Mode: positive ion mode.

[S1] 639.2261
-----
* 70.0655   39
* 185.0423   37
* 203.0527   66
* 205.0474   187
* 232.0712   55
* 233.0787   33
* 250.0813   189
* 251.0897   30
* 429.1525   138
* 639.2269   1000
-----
Fragments with one fitting formula: 70.0655 C4H8N+. It comes off at 8.0 min.

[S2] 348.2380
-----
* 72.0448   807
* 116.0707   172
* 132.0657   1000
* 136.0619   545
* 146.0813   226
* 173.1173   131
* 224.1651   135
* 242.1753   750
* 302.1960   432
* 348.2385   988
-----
Losses from the precursor: C2H6O to 302.1960. Formula candidates: C17H34NO6+, score 0.51. If C17H34NO6+: fragment formulas: 302.1960 C15H28NO5+, 242.1753 C13H24NO3+, 173.1173 C9H17O3+. It comes off at 8.4 min.

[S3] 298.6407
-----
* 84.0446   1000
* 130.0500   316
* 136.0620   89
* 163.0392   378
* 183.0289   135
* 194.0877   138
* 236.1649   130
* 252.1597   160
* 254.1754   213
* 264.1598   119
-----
Fragments with one fitting formula: 84.0446 C4H6NO+. It comes off at 8.0 min.

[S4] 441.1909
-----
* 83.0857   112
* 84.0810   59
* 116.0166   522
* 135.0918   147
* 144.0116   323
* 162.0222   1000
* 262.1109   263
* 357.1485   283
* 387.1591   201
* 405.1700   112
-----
Losses from the precursor: 2 H2O to 405.1700, 3 H2O to 387.1591. Fragments with one fitting formula: 135.0918 C8H11N2+, 84.0810 C5H10N+, 83.0857 C6H11+. Formula candidates: C17H33N2O9S+, score 0.13. It comes off at 7.7 min.

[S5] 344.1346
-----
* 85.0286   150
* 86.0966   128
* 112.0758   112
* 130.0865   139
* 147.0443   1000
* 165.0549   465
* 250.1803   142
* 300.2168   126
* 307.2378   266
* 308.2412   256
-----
[M+NH4]+ of C15H18O8; a weak lead is O=C(O)C=Cc1ccc(OC2OC(CO)C(O)C(O)C2O)cc1 or something close to it. This scan alone may not settle the call. It comes off at 8.1 min.
Peak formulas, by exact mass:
- 165.0549 C9H9O3+
- 147.0443 C9H7O2+
- 85.0286 C4H5O2+
Possible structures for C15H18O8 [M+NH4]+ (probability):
- O=C(O)C=Cc1ccccc1OC1OC(CO)C(O)C(O)C1O 0.04
- Coumaroyl Hexoside, O=C(C=Cc1ccc(O)cc1)OC1OC(CO)C(O)C(O)C1O 0.04
- O=C(O)C=Cc1ccc(OC2OC(CO)C(O)C(O)C2O)cc1 0.04
- O=C(C=Cc1ccccc1O)OC1OC(CO)C(O)C(O)C1O 0.03
- something else 0.85

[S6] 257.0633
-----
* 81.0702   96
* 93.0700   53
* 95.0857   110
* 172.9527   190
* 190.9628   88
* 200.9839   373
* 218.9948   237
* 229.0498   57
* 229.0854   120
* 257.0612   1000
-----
Fragments with one fitting formula: 93.0700 C7H9+. It comes off at 8.7 min.

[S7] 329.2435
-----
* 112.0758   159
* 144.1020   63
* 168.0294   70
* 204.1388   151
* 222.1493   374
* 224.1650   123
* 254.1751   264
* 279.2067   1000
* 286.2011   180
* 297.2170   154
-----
Best ion formula, uncertain: C20H34NaO2+. Another ion of the same compound would help confirm this. Much of the strong signal is not assigned to this ion. It comes off at 7.6 min.

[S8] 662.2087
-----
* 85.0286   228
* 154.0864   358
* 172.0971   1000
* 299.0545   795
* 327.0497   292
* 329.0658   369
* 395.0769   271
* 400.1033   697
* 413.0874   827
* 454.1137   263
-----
Formula candidates: C31H36NO15+, score 0.79. If C31H36NO15+: main product ions: 454.1137 C23H20NO9+, 413.0874 C21H17O9+, 400.1033 C20H18NO8+, 395.0769 C21H15O8+, 329.0658 C17H13O7+, 327.0497 C17H11O7+, 299.0545 C16H11O6+, 172.0971 C8H14NO3+, 154.0864 C8H12NO2+, 85.0286 C4H5O2+. It comes off at 8.1 min.

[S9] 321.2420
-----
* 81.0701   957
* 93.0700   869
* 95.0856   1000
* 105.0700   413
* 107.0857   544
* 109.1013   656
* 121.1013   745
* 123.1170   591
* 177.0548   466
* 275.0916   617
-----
Fragments with one fitting formula: 123.1170 C9H15+, 109.1013 C8H13+, 107.0857 C8H11+, 105.0700 C8H9+, 95.0856 C7H11+, 93.0700 C7H9+, 81.0701 C6H9+. It comes off at 8.6 min.

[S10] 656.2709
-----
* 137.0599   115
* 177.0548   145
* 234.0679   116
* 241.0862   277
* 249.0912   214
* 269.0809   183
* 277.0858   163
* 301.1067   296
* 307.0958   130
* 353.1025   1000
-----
C34H42NO12+; most likely C34H38O12 as [M+NH4]+. No structure assigned. It comes off at 8.4 min.
Peak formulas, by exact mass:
- 353.1025 C20H17O6+
- 307.0958 C19H15O4+
- 301.1067 C17H17O5+
- 277.0858 C18H13O3+
- 269.0809 C16H13O4+
- 249.0912 C17H13O2+
- 241.0862 C15H13O3+
- 234.0679 C16H10O2+•
- 177.0548 C10H9O3+
- 137.0599 C8H9O2+

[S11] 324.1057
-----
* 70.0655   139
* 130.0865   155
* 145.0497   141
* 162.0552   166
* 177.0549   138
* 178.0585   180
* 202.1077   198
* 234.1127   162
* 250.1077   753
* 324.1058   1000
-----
C13H19NNaO7+; most likely C13H19NO7 as [M+Na]+. No structure assigned. Another ion of the same compound would help confirm this. It comes off at 7.8 min.
Peak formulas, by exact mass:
- 324.1058 C13H19NNaO7+ precursor
- 250.1077 C13H16NO4+ (H3NaO3 lost)
- 202.1077 C9H16NO4+
- 177.0549 C10H9O3+
- 162.0552 C9H8NO2+
- 145.0497 C6H9O4+
- 130.0865 C6H12NO2+
- 70.0655 C4H8N+

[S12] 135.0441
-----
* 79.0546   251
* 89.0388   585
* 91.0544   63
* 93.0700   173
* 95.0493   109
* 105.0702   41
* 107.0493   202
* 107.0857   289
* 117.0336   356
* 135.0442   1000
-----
C8H7O2+; most likely C8H6O2 as [M+H]+. No structure assigned. It comes off at 8.6 min.
Peak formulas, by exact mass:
- 135.0442 C8H7O2+ precursor
- 117.0336 C8H5O+ (H2O lost)
- 107.0493 C7H7O+ (CO lost)
- 91.0544 C7H7+ (CO2 lost)
- 89.0388 C7H5+ (CH2O2 lost)
- 79.0546 C6H7+ (C2O2 lost)
Possible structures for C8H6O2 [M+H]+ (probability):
- Phthalide, O=C1OCc2ccccc21 0.05
- cycloocta-2,5,7-triene-1,4-dione, O=c1ccccc(=O)cc1 0.05
- 4H-1-benzofuran-2-one, O=C1C=C2CC=CC=C2O1 0.04
- Phthalaldehyde, O=Cc1ccccc1C=O 0.03
- something else 0.83

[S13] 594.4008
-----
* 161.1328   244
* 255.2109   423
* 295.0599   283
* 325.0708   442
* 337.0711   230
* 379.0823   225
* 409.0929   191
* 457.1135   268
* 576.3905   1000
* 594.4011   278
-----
Composition C33H56NO8+; not identified further. It comes off at 8.2 min.

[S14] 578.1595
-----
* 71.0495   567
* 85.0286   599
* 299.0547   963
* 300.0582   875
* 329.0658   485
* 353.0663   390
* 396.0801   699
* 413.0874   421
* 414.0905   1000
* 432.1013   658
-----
Losses from the precursor: C6H10O4 to 432.1013. Fragments with one fitting formula: 85.0286 C4H5O2+, 71.0495 C4H7O+. Formula candidates: C29H28N3O8S+, score 0.11. It comes off at 8.8 min.

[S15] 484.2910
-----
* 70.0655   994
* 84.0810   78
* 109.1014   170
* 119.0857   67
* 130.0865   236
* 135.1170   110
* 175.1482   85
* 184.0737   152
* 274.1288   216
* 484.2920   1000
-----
Best ion formula, uncertain: C25H42NO8+. It comes off at 8.2 min.
Peak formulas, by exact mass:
- 484.2920 C25H42NO8+ precursor
- 274.1288 C12H20NO6+
- 184.0737 C9H12O4+•
- 175.1482 C13H19+
- 135.1170 C10H15+
- 130.0865 C6H12NO2+
- 119.0857 C9H11+
- 109.1014 C8H13+
- 84.0810 C5H10N+
- 70.0655 C4H8N+

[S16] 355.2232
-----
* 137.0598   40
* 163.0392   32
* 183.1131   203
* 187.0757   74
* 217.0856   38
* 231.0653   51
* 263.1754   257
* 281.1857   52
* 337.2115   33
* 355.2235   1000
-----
Best ion formula, uncertain: C18H31N2O5+. It comes off at 8.0 min.
Peak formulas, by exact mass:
- 355.2235 C18H31N2O5+ precursor
- 337.2115 C18H29N2O4+ (H2O lost)
- 281.1857 C15H25N2O3+ (C3H6O2 lost)
- 263.1754 C15H23N2O2+ (C3H8O3 lost)
- 187.0757 C12H11O2+
- 183.1131 C9H15N2O2+
- 163.0392 C9H7O3+
- 137.0598 C8H9O2+
Possible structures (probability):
- Bengamide E', CCC(C)C=CC(O)C(O)C(O)C(OC)C(=O)NC1CCCCNC1=O as [M+H-H2O]+ 0.14
- CCCCCCCCC1=CC2=CN(COC(CO)CO)C(=O)NC2O1 as [M+H]+ 0.04
- something else 0.82

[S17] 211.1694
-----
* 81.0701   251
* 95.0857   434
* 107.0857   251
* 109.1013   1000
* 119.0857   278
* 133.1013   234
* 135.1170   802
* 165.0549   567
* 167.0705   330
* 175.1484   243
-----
C13H23O2+; most likely C13H22O2 as [M+H]+. No structure assigned. It comes off at 8.8 min.
Peak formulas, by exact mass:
- 175.1484 C13H19+ (2 H2O lost)
- 135.1170 C10H15+ (C3H8O2 lost)
- 133.1013 C10H13+ (C3H10O2 lost)
- 109.1013 C8H13+
- 107.0857 C8H11+
- 95.0857 C7H11+
- 81.0701 C6H9+

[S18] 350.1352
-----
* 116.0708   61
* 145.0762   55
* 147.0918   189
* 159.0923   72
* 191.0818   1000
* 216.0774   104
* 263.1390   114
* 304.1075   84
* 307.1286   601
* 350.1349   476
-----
C16H20N3O6+; most likely C16H19N3O6 as [M+H]+. No structure assigned. It comes off at 8.7 min.
Peak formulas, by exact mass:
- 350.1349 C16H20N3O6+ precursor
- 307.1286 C15H19N2O5+ (HNCO lost)
- 263.1390 C14H19N2O3+ (C2HNO3 lost)
- 216.0774 C11H10N3O2+
- 191.0818 C10H11N2O2+
- 159.0923 C10H11N2+
- 147.0918 C9H11N2+
- 145.0762 C9H9N2+
- 116.0708 C5H10NO2+

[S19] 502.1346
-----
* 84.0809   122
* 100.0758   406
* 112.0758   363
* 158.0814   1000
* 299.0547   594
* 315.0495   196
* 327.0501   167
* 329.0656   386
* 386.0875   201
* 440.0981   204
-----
C24H24NO11+; most likely C24H23NO11 as [M+H]+. No structure assigned. It comes off at 8.5 min.
Peak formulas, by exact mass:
- 440.0981 C22H18NO9+ (C2H6O2 lost)
- 386.0875 C19H16NO8+
- 329.0656 C17H13O7+
- 327.0501 C17H11O7+
- 315.0495 C16H11O7+
- 299.0547 C16H11O6+
- 158.0814 C7H12NO3+
- 112.0758 C6H10NO+
- 100.0758 C5H10NO+
- 84.0809 C5H10N+

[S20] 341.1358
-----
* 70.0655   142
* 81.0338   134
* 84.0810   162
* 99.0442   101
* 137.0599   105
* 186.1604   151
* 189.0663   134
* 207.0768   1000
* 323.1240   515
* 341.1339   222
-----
Best ion formula, uncertain: C15H21N2O7+. It comes off at 7.7 min.
Peak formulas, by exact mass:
- 341.1339 C15H21N2O7+ precursor
- 323.1240 C15H19N2O6+ (H2O lost)
- 207.0768 C10H11N2O3+
- 189.0663 C10H9N2O2+
- 137.0599 C8H9O2+
- 99.0442 C5H7O2+
- 84.0810 C5H10N+
- 81.0338 C5H5O+
- 70.0655 C4H8N+
Possible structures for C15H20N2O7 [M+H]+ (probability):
- Cc1cc2[nH]c(=O)c(=O)n(CC(O)C(O)C(O)CO)c2cc1CO (in silico) 0.12
- something else 0.88

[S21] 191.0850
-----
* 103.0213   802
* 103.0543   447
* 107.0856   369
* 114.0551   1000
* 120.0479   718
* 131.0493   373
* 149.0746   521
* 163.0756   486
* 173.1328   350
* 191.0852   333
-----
C7H15N2O2S+; most likely C7H14N2O2S as [M+H]+. No structure assigned. This scan alone may not settle the call. It comes off at 8.3 min.
Peak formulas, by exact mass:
- 191.0852 C7H15N2O2S+ precursor
- 149.0746 C5H13N2OS+ (C2H2O lost)
- 120.0479 C4H10NOS+ (C3H5NO lost)
- 114.0551 C5H8NO2+ (C2H7NS lost)
- 103.0213 C4H7OS+ (C3H8N2O lost)
Possible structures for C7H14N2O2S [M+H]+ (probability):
- S-[2-(3-aminopropanoylamino)ethyl] ethanethioate, CC(=O)SCCNC(=O)CCN 0.34
- CC(=O)NCCC(=O)SCCN (in silico) 0.03
- something else 0.63

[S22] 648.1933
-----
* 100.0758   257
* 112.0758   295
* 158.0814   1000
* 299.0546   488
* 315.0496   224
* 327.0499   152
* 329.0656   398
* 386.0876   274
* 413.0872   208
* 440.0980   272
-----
Formula candidates: C30H34NO15+, score 0.79. If C30H34NO15+: peaks explained: 440.0980 C22H18NO9+, 413.0872 C21H17O9+, 386.0876 C19H16NO8+, 329.0656 C17H13O7+, 327.0499 C17H11O7+, 315.0496 C16H11O7+, 299.0546 C16H11O6+, 158.0814 C7H12NO3+. It comes off at 8.5 min.

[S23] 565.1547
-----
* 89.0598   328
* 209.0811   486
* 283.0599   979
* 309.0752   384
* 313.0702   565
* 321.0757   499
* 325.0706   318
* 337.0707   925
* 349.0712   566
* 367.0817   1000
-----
[M+H]+ of C26H28O14; probably O=c1cc(-c2ccc(O)cc2)oc2c(C3OC(CO)C(O)C(O)C3O)c(O)c(C3OC(CO)C(O)C3O)c(O)c12 or a near isomer. It comes off at 8.4 min.
Peak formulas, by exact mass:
- 367.0817 C20H15O7+
- 337.0707 C19H13O6+
- 325.0706 C18H13O6+
- 321.0757 C19H13O5+
- 313.0702 C17H13O6+
- 309.0752 C18H13O5+
- 283.0599 C16H11O5+
- 209.0811 C11H13O4+
- 89.0598 C4H9O2+

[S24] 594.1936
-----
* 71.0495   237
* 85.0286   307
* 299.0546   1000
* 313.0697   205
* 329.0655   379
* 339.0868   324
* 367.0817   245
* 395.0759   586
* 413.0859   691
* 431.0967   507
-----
Best ion formula, uncertain: C28H33O14+. What was isolated is the M+1 isotope of that ion. It comes off at 8.8 min.

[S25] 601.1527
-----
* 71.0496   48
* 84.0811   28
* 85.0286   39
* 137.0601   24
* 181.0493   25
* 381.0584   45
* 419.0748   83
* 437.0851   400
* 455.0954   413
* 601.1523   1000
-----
[M+Na]+ of C27H30O14; probably isovitexin 2''-O-rhamnoside, CC1OC(OC2C(c3c(O)cc4oc(-c5ccc(O)cc5)cc(=O)c4c3O)OC(CO)C(O)C2O)C(O)C(O)C1O or a near isomer. It comes off at 8.8 min.
Peak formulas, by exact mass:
- 601.1523 C27H30NaO14+ precursor
- 455.0954 C21H20NaO10+
- 437.0851 C21H18NaO9+
- 419.0748 C21H16NaO8+
- 381.0584 C18H14NaO8+
- 181.0493 C9H9O4+
- 137.0601 C8H9O2+
- 85.0286 C4H5O2+
- 71.0496 C4H7O+
Possible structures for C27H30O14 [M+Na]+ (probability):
- Isovitexin 7-O-rhamnoside, CC1OC(Oc2cc3oc(-c4ccc(O)cc4)cc(=O)c3c(O)c2C2OC(CO)C(O)C(O)C2O)C(O)C(O)C1O 0.06
- isovitexin 2''-O-rhamnoside, CC1OC(OC2C(c3c(O)cc4oc(-c5ccc(O)cc5)cc(=O)c4c3O)OC(CO)C(O)C2O)C(O)C(O)C1O 0.04
- something else 0.90

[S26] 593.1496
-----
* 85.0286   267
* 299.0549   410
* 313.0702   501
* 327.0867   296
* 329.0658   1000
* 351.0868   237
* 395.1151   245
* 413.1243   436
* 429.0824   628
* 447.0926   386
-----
C27H29O15+; most likely C27H28O15 as [M+H]+. No structure assigned. This scan alone may not settle the call. It comes off at 8.8 min.
Peak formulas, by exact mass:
- 447.0926 C21H19O11+
- 429.0824 C21H17O10+
- 413.1243 C22H21O8+
- 395.1151 C22H19O7+
- 351.0868 C20H15O6+
- 329.0658 C17H13O7+
- 327.0867 C18H15O6+
- 313.0702 C17H13O6+
- 299.0549 C16H11O6+
- 85.0286 C4H5O2+

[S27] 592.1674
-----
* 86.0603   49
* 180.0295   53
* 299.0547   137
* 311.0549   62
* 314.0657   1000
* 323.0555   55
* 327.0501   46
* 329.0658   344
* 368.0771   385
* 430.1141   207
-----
Best ion formula, uncertain: C27H30NO14+. It comes off at 7.8 min.
Peak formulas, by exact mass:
- 430.1141 C21H20NO9+
- 368.0771 C19H14NO7+
- 329.0658 C17H13O7+
- 327.0501 C17H11O7+
- 323.0555 C18H11O6+
- 314.0657 C16H12NO6+
- 311.0549 C17H11O6+
- 299.0547 C16H11O6+
- 180.0295 C8H6NO4+
- 86.0603 C4H8NO+

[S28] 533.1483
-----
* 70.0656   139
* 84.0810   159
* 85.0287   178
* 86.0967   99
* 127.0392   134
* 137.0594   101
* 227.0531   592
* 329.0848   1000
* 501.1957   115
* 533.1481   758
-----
Fragments with one fitting formula: 127.0392 C6H7O3+, 86.0967 C5H12N+, 85.0287 C4H5O2+, 84.0810 C5H10N+, 70.0656 C4H8N+. It comes off at 8.2 min.

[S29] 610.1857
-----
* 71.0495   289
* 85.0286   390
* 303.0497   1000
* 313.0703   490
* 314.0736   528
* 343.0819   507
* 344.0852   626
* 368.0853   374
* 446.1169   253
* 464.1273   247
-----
C28H33O15+; most likely C28H32O15 as [M+H]+. No structure assigned. What was isolated is the M+1 isotope of that ion. It comes off at 8.5 min.

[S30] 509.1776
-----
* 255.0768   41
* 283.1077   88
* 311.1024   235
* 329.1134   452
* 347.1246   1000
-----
C23H29N2O11+; most likely C23H28N2O11 as [M+H]+. No structure assigned. It comes off at 8.6 min.
Peak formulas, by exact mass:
- 347.1246 C17H19N2O6+
- 329.1134 C17H17N2O5+
- 311.1024 C17H15N2O4+
- 283.1077 C16H15N2O3+
- 255.0768 C14H11N2O3+

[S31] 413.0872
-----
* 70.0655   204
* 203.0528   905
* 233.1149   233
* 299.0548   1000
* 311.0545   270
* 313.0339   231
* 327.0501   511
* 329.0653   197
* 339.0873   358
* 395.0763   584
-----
Losses from the precursor: H2O to 395.0763, C2H2O3 to 339.0873. Formula candidates: C19H17ClF3N2O3+, score 0.51; C18H17F3N2O4P+, score 0.48. Top candidate: [M+H]+ of C19H16ClF3N2O3. If C19H17ClF3N2O3+: fragments: 395.0763 C19H15ClF3N2O2+, 339.0873 C17H15ClF3N2+, 299.0548 C14H11ClF3N2+, 70.0655 C4H8N+. It comes off at 8.0 min.

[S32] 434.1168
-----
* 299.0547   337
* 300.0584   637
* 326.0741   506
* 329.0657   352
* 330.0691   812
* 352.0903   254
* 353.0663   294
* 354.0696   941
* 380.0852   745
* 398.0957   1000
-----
Losses from the precursor: 2 H2O to 398.0957, 3 H2O to 380.0852. Formula candidates: C17H19F3N3O7+, score 0.09. It comes off at 8.8 min.

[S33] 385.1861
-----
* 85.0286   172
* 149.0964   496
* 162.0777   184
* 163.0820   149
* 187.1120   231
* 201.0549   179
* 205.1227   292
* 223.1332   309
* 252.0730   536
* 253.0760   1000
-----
C19H29O8+; most likely C19H28O8 as [M+H]+. No structure assigned. It comes off at 8.2 min.

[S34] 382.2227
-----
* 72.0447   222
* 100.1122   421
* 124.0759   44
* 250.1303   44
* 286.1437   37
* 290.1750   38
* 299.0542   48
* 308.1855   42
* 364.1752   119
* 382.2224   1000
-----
Best ion formula, uncertain: C20H32NO6+. It comes off at 8.4 min.
Peak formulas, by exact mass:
- 382.2224 C20H32NO6+ precursor
- 308.1855 C17H26NO4+ (C3H6O2 lost)
- 290.1750 C17H24NO3+ (C3H8O3 lost)
- 286.1437 C17H20NO3+ (C3H12O3 lost)
- 124.0759 C7H10NO+
- 100.1122 C6H14N+
- 72.0447 C3H6NO+

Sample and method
Source given for the study: Solanum lycopersicum
Instrument: Q Exactive
Preparation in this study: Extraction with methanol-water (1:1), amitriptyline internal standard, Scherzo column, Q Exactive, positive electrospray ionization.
Extract: methanol-water (1:1)
Method: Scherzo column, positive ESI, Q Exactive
Data set: Tomato Endophyte Positive Mode
